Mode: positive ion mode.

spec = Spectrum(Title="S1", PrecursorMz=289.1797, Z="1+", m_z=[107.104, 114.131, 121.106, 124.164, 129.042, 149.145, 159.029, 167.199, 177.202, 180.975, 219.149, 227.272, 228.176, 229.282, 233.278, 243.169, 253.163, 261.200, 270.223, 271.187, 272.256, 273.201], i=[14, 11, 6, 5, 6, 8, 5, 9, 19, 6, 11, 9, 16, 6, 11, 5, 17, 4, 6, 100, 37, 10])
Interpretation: Best ion formula, uncertain: C18H25O3+. This scan alone may not settle the call. Some main peaks are unassigned, so the spectrum may be mixed. Retention time: 43.7 min.

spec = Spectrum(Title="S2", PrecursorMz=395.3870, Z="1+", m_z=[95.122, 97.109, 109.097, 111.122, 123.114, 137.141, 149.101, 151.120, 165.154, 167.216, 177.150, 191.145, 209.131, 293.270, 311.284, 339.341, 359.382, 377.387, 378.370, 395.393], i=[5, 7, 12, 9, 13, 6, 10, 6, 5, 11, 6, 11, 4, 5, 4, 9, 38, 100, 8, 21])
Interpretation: The ion is C26H51O2+. This scan alone may not settle the call. Some main peaks are unassigned, so the spectrum may be mixed. Retention time: 46.3 min.

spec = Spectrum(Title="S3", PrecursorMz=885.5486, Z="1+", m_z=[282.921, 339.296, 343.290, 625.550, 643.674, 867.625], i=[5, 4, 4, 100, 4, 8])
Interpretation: The ion is C47H82O13P+. This scan alone may not settle the call. Retention time: 47.2 min.

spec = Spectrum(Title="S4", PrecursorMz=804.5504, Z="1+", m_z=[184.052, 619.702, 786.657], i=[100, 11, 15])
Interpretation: Likely the lipid PC 38:7 (C46H78NO8P, [M+H]+). Confidence 0.77. Retention time: 47.6 min.

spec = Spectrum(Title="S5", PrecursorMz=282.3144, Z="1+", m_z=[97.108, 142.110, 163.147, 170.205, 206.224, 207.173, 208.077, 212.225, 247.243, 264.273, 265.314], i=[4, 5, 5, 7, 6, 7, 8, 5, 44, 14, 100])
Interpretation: Best ion formula, uncertain: C19H40N+. Some main peaks are unassigned, so the spectrum may be mixed. Retention time: 48.0 min.

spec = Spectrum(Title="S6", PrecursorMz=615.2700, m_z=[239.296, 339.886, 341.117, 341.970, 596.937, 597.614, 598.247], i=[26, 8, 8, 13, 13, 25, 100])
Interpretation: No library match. Formula candidates: C32H43N2O8S+ (29% of fragment height); C35H40ClN4O4+ (36% of fragment height). Retention time: 48.4 min.

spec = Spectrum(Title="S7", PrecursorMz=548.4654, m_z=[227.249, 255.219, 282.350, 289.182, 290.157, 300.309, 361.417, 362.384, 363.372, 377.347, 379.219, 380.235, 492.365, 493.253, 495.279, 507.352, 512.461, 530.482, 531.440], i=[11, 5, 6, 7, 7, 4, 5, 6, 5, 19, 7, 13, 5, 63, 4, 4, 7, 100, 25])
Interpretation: Best ion formula, uncertain: C34H62NO4+. This scan alone may not settle the call. Some main peaks are unassigned, so the spectrum may be mixed. Retention time: 49.0 min.

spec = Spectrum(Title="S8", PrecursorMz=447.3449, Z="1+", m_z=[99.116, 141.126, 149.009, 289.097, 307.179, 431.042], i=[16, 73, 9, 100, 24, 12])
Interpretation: Best ion formula, uncertain: C28H47O4+. Some main peaks are unassigned, so the spectrum may be mixed. Retention time: 49.1 min.

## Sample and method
Source: Homo sapiens
Mass spectrometer: LTQ Orbitrap Velos
Method: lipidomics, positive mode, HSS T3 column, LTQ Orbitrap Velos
Treatment: mock infection
Time: 12 h
Extract: MPLEx chloroform phase (lipids)
Material: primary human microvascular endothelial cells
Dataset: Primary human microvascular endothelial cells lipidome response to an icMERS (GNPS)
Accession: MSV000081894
